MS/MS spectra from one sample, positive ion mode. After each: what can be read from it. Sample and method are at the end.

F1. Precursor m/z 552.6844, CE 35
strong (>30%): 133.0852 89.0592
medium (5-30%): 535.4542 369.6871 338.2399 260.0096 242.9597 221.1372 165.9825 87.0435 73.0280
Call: No formula scored well. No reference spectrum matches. The spectrum may be mixed. tR 5.9 min.

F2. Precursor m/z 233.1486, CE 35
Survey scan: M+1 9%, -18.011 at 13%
strong (>30%): 233.1489 [C10H21N2O4+ precursor] 98.0230 [C4H4NO2+ loss of C6H17NO2] 85.0392 [C3H5N2O+ loss of C7H16O3] 72.0440 [C3H6NO+ loss of C7H15NO3] 61.0393 55.0540 [C4H7+ loss of C6H14N2O4]
medium (5-30%): 199.0889 170.8633 158.1912 128.0131 66.0658 58.8920
Call: C10H21N2O4+; most likely C10H20N2O4 as [M+H]+. No structure assigned. Confidence 0.74. tR 5.9 min.

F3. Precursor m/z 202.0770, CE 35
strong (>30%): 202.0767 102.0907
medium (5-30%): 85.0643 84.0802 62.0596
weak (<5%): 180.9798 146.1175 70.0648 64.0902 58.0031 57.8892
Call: No formula scored well. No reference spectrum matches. The spectrum may be mixed. tR 5.9 min.

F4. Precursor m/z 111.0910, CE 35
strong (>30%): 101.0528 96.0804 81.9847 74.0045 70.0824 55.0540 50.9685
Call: Composition C6H11N2+; not identified further. This scan alone may not settle the call. Much of the strong signal is not assigned to this ion. tR 5.9 min.

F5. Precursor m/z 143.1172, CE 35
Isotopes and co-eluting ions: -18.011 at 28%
strong (>30%): 143.1172 [C7H15N2O+ precursor] 84.0803 [C5H10N+ loss of C2H5NO]
medium (5-30%): 129.8782 70.0648 [C4H8N+ loss of C3H7NO]
Call: C7H15N2O+; most likely C7H14N2O as [M+H]+. No structure assigned. Confidence 0.76. tR 5.9 min.

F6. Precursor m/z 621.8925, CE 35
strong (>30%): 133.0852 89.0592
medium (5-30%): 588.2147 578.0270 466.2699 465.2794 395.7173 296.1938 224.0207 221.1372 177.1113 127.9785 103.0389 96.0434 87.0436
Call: Formula candidates: C13H15BrClKN3O16+, score 0.65. The first would be C13H15BrClN3O16 as [M+K]+. Under C13H15BrClKN3O16+: peaks explained: 133.0852 C6H13O3+, 103.0389 C4H7O3+, 96.0434 C5H6NO+, 89.0592 C4H9O2+, 87.0436 C4H7O2+. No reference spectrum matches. The spectrum may be mixed. tR 5.9 min.

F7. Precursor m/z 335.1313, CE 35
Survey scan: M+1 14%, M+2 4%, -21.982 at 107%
strong (>30%): 335.1312 [C13H20N4NaO5+ precursor]
medium (5-30%): 291.1409 [C12H20N4NaO3+ loss of CO2]
weak (<5%): 105.9323 69.9748 64.0725
Call: C13H20N4NaO5+; most likely C13H20N4O5 as [M+Na]+. No structure assigned. This scan alone may not settle the call. Confidence 0.90. tR 5.9 min.

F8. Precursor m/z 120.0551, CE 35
strong (>30%): 120.0551 [C6H6N3+ precursor]
medium (5-30%): 93.0443 [C5H5N2+ loss of HCN]
weak (<5%): 78.0336 [C5H4N+ loss of CH2N2] 57.0363 51.0227 [C4H3+ loss of C2H3N3]
Call: C6H6N3+; most likely C6H5N3 as [M+H]+. No structure assigned. Confidence 0.88. tR 5.9 min.
Chance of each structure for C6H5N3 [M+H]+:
imidazo[1,2-a]pyrazine, c1cn2ccnc2cn1 26%
1H-imidazo[4,5-b]pyridine, c1cnc2nc[nH]c2c1 7%
[1,2,4]triazolo[1,5-a]pyridine, c1ccn2ncnc2c1 3%
not listed 64%

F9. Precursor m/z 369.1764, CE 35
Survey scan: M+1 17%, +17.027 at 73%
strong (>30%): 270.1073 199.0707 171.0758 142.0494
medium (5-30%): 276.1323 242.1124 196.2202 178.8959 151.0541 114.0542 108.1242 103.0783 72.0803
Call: Tentative composition C26H26P+. Possibly formed in the source. Much of the strong signal is not assigned to this ion. tR 5.9 min.

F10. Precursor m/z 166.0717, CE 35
strong (>30%): 166.0717 [C6H8N5O+ precursor]
medium (5-30%): 149.0452 [C6H5N4O+ loss of NH3] 124.0865 124.0500 [C5H6N3O+ loss of CH2N2]
weak (<5%): 142.0609 107.0485 107.0236 [C5H3N2O+ loss of CH5N3] 96.0553 [C4H6N3+ loss of C2H2N2O] 94.0396 [C4H4N3+ loss of C2H4N2O] 67.0289 [C3H3N2+ loss of C3H5N3O] 57.0444 [C2H5N2+ loss of C4H3N3O] 54.8906
Call: [M+H]+ of C6H7N5O; best candidate, uncertain: 7-MeG, Cn1cnc2nc(N)nc(O)c21. Class: Imidazopyrimidines. Confidence 0.65. tR 6.0 min.
Chance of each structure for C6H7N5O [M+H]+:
7-MeG, Cn1cnc2nc(N)nc(O)c21 65%
9-Methylguanine, Cn1cnc2c(O)nc(N)nc21 6%
not listed 29%

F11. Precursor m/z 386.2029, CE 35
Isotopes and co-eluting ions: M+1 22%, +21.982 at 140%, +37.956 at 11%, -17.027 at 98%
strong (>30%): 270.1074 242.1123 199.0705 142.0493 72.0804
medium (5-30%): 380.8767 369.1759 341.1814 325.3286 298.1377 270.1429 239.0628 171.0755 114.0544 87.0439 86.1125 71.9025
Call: Precursor loses NH3 to 369.1759. No formula scored well. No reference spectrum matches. tR 6.0 min.

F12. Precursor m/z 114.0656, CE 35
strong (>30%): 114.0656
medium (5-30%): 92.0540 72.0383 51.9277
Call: Tentative composition C4H8N3O+. tR 6.0 min.

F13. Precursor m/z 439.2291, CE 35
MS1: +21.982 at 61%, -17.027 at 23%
strong (>30%): 351.1652 [C16H23N4O5+ loss of C3H8N2O] 263.9059 254.1127 [C11H16N3O4+ loss of C8H15N3O2] 243.1451 197.0912 [C9H13N2O3+] 186.1229 [C8H16N3O2+] 169.0965 [C8H13N2O2+] 155.0811 [C7H11N2O2+] 141.1016 [C7H13N2O+] 126.0546 [C6H8NO2+] 89.0593 [C4H9O2+] 70.0647 [C4H8N+]
medium (5-30%): 253.2147 148.8458 143.8703 143.0583 131.0445 [C4H7N2O3+] 78.0398 72.9983
Call: C19H31N6O6+; most likely C19H30N6O6 as [M+H]+. No structure assigned. Confidence 0.87. tR 6.0 min.
Chance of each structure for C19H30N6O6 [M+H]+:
CC(NC(=O)C1CCCN1C(=O)CNC(=O)C(C)NC(=O)C1CCCN1C=O)C(N)=O (in silico) 22%
not listed 78%

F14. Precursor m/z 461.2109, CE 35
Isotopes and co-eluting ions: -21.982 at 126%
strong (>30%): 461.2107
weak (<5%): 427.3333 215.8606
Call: Tentative composition C19H30N6NaO6+. This ion alone may not settle the call. tR 6.0 min.

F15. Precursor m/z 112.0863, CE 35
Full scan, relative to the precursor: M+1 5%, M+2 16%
strong (>30%): 70.0647 [C4H8N+ loss of CH2N2]
Call: Composition C5H10N3+; not identified further. This scan alone may not settle the call. Confidence 0.98. tR 6.0 min.

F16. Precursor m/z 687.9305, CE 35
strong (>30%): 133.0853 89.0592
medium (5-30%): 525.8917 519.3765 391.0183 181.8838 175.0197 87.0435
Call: No formula scored well. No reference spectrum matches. The spectrum may be mixed. tR 6.0 min.

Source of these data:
Organism: Homo sapiens
Instrument: Obitrap ID-X Tribrid
Clinical group: deceased body donor
Decomposition stage: Fresh
Method: HILIC, positive ESI, metabolomics
Material: tibial bone
Time: 2-10 days (fresh, pre-placement)
Project: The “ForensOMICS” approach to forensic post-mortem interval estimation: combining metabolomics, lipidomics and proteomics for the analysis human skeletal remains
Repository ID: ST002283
